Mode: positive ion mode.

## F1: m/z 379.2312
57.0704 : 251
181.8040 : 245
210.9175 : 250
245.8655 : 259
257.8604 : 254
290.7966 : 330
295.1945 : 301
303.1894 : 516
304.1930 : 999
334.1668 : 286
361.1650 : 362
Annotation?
Best ion formula, uncertain: C21H32NO5+. What was isolated is the M+1 isotope of that ion. Elutes at 293 s.

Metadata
Organism or sample type: Homo sapiens
Acquired on: Q Exactive
Study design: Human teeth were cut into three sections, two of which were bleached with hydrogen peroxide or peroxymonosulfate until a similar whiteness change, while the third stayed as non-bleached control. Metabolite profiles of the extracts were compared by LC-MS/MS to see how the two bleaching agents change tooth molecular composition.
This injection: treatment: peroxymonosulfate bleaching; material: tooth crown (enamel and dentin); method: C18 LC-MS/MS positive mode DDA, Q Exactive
Title: phase 3 300 human teeth samples
Repository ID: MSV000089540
